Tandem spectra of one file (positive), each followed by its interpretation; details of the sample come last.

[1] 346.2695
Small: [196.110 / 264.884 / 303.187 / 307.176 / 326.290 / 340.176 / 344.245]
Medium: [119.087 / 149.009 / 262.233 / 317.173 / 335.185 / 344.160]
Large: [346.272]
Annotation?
The ion is C20H37NNaO2+. This ion alone may not settle the call. tR 6.4 min.

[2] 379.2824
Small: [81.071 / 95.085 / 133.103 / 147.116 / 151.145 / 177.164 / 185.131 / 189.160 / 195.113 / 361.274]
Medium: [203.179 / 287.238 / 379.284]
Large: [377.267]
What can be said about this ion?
Best ion formula, uncertain: C23H39O4+. tR 6.6 min.

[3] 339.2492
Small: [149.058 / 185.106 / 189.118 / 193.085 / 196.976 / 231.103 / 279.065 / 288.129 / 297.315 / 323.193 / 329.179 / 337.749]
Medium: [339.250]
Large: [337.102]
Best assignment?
Best ion formula, uncertain: C20H35O4+. A better scan would help confirm this. Much of the strong signal is not assigned to this ion. tR 6.6 min.

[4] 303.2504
Small: [75.043 [C3H7O2+] / 97.099 [C7H13+] / 99.116 [C7H15+] / 229.216 [C14H29O2+]]
Medium: [81.069 [C6H9+] / 85.101 [C6H13+] / 95.084 [C7H11+] / 109.100 [C8H13+] / 111.115 [C8H15+] / 123.115 [C9H15+] / 212.208 / 286.246]
Large: [211.204 [C14H27O+] / 285.243 [C17H33O3+]]
What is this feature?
Best ion formula, uncertain: C17H35O4+. A better scan would help confirm this. tR 6.3 min.

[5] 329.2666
Small: [97.100 [C7H13+] / 149.133 [C11H17+] / 310.311]
Medium: [81.069 [C6H9+] / 95.085 [C7H11+] / 121.102 [C9H13+] / 123.117 [C9H15+] / 135.117 [C10H15+] / 219.210 [C16H27+] / 220.214 / 238.224 / 312.267]
Large: [237.219 [C16H29O+] / 311.256 [C19H35O3+]]
Which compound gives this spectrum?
Probably MG 16:1, C19H36O4, as [M+H]+. tR 6.4 min.

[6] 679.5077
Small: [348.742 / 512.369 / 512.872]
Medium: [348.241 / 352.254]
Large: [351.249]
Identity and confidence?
Best ion formula, uncertain: C38H72NaO8+. A better scan would help confirm this. tR 6.5 min.

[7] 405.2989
Small: [95.084 [C7H11+] / 107.084 [C8H11+] / 119.082 / 147.116 [C11H15+] / 175.147 [C13H19+] / 189.162 [C14H21+] / 201.162 [C15H21+] / 215.177 [C16H23+] / 314.255]
Medium: [145.102 [C11H13+] / 187.149 [C14H19+] / 295.239 [C22H31+] / 313.251 [C22H33O+]]
Large: [405.300 [C25H41O4+ (precursor)]]
Which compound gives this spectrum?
Likely formula C25H40O4 ([M+H]+, ion C25H41O4+). tR 6.8 min.

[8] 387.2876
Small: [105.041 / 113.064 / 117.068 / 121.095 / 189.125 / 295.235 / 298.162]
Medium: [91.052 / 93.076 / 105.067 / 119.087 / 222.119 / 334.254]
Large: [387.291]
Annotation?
Best ion formula, uncertain: C25H39O3+. This ion alone may not settle the call. tR 6.8 min.

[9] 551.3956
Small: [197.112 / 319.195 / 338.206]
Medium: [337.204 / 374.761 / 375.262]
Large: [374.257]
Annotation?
Best ion formula, uncertain: C31H56N2O4P+. This ion alone may not settle the call. tR 6.7 min.

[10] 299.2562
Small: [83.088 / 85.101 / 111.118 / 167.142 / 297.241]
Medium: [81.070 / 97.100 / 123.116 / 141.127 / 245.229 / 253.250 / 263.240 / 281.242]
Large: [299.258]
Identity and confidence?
Best ion formula, uncertain: C18H35O3+. tR 6.5 min.

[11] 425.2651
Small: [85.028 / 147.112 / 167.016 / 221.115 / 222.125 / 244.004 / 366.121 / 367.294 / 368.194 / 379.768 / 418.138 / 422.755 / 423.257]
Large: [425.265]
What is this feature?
Best ion formula, uncertain: C27H37O4+. A better scan would help confirm this. tR 6.6 min.

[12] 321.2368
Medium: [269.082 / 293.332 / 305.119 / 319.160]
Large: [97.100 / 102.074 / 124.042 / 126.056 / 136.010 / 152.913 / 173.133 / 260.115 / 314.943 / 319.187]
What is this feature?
Best ion formula, uncertain: C18H34NaO3+. A better scan would help confirm this. tR 6.5 min.

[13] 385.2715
Small: [79.054 [C6H7+] / 81.069 [C6H9+] / 91.051 / 93.068 [C7H9+] / 119.087 [C9H11+] / 131.084 [C10H11+] / 133.101 [C10H13+] / 134.110 / 147.118 [C11H15+] / 149.094 [C10H13O+] / 167.081 / 197.121]
Medium: [95.084 [C7H11+]]
Large: [385.274 [C25H37O3+ (precursor)]]
Which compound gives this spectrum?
Best ion formula, uncertain: C25H37O3+. A better scan would help confirm this. tR 6.6 min.

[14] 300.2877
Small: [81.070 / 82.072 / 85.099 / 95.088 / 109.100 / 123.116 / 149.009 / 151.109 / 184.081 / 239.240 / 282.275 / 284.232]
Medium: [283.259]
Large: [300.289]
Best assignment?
[M+H]+ of C18H37NO2; probably Palmitoylethanolamide, CCCCCCCCCCCCCCCC(=O)NCCO or a near isomer. tR 6.6 min.

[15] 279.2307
Small: [121.101 [C9H13+] / 149.133 [C11H17+] / 151.149 [C11H19+] / 163.149 [C12H19+] / 177.132 / 191.140 / 237.181 / 261.222 [C18H29O+]]
Medium: [81.069 [C6H9+] / 95.084 [C7H11+] / 109.100 [C8H13+] / 123.117 [C9H15+] / 137.131 [C10H17+]]
Large: [279.231 [C18H31O2+ (precursor)]]
What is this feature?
Probably FA 18:3, C18H30O2, as [M+H]+. tR 6.8 min.

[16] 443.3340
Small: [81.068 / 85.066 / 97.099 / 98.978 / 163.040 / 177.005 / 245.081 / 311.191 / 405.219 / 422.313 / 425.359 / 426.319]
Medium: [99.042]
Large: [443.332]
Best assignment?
The ion is C23H48NaO6+. This ion alone may not settle the call. tR 6.6 min.

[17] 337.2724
Small: [81.068 [C6H9+] / 95.085 [C7H11+] / 97.103 [C7H13+] / 107.090 / 109.101 [C8H13+] / 111.082 [C7H11O+] / 123.078 / 123.117 [C9H15+] / 135.114 / 137.131 [C10H17+] / 147.115 [C11H15+] / 245.227 [C18H29+] / 263.235 [C18H31O+]]
Large: [337.272 [C21H37O3+ (precursor)]]
Annotation?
A weak lead: MG 18:2, C21H38O4, [M+H-H2O]+. tR 6.6 min.

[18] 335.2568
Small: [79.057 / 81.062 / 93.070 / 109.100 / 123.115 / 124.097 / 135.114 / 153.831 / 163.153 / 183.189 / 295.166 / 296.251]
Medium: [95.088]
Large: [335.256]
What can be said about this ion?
Best ion formula, uncertain: C21H35O3+. tR 6.3 min.

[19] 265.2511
Small: [81.068 [C6H9+] / 83.084 [C6H11+] / 107.085 [C8H11+] / 111.117 [C8H15+] / 135.116 [C10H15+] / 163.148 [C12H19+] / 177.162 [C13H21+] / 248.244]
Medium: [95.084 [C7H11+] / 97.101 [C7H13+] / 121.101 [C9H13+] / 149.131 [C11H17+] / 247.239 [C18H31+]]
Large: [265.250 [C18H33O+ (precursor)]]
Best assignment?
Likely formula C18H34O2 ([M+H-H2O]+, ion C18H33O+). Class: Fatty Acyls. tR 6.3 min.

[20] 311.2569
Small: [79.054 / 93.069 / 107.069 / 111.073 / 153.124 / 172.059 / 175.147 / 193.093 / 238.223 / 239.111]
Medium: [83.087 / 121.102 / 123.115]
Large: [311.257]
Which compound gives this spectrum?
Best ion formula, uncertain: C19H35O3+. A better scan would help confirm this. tR 6.4 min.

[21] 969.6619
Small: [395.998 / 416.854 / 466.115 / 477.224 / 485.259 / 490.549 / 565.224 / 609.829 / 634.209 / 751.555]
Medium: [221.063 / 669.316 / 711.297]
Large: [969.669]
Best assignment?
The ion is C48H98NaO17+. This ion alone may not settle the call. tR 6.4 min.

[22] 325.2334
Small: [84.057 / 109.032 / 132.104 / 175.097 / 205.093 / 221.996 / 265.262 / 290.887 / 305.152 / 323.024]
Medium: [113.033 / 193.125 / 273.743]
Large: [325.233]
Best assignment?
The ion is C17H34NaO4+. This ion alone may not settle the call. tR 6.2 min.

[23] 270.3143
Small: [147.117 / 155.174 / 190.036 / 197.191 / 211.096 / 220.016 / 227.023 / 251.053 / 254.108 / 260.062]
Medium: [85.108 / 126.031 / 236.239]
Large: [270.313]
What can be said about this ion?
Best ion formula, uncertain: C18H40N+. A better scan would help confirm this. tR 6.6 min.

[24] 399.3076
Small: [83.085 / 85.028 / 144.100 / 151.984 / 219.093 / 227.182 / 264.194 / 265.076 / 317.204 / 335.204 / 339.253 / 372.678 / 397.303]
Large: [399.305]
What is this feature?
The ion is C21H44NaO5+. This ion alone may not settle the call. tR 6.6 min.

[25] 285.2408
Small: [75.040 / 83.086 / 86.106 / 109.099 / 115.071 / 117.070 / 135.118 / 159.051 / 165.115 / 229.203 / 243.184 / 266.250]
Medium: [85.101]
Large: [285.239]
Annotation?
The ion is C17H33O3+. A better scan would help confirm this. tR 6.3 min.

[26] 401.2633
Small: [117.070 [C9H9+] / 145.099 / 149.012 / 159.114 / 161.129 / 189.127 [C13H17O+] / 398.761 / 399.260]
Medium: [85.029 [C4H5O2+] / 133.102 [C10H13+] / 147.115 / 311.237]
Large: [399.306 / 401.264 [C23H38NaO4+ (precursor)]]
Annotation?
Best ion formula, uncertain: C23H38NaO4+. This ion alone may not settle the call. tR 6.6 min.

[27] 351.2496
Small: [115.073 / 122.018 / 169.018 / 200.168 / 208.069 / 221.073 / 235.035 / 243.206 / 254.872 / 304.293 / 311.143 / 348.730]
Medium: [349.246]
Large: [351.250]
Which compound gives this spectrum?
The ion is C19H36NaO4+. This ion alone may not settle the call. tR 6.4 min.

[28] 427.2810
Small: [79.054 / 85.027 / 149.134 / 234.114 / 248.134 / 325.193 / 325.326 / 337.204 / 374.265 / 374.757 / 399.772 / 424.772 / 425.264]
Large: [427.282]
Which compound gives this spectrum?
Best ion formula, uncertain: C25H40NaO4+. A better scan would help confirm this. tR 6.8 min.

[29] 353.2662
Medium: [81.069 [C6H9+] / 95.085 [C7H11+] / 109.100 [C8H13+] / 121.100 [C9H13+] / 123.117 [C9H15+] / 131.086 [C10H11+] / 135.116 [C10H15+] / 149.132 [C11H17+] / 243.208 [C18H27+] / 262.223 / 279.229 [C18H31O2+] / 335.257 [C21H35O3+]]
Large: [261.219 [C18H29O+] / 353.266 [C21H37O4+ (precursor)]]
Annotation?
Probably MG 18:3, C21H36O4, as [M+H]+. tR 6.3 min.

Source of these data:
Species: Homo sapiens
MS platform: impact
Extract: ethanol-water (9:1)
Material: feces
Time: day 2
Method: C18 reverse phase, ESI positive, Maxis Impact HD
Clinical group: healthy
Study: Malawi Legume Study
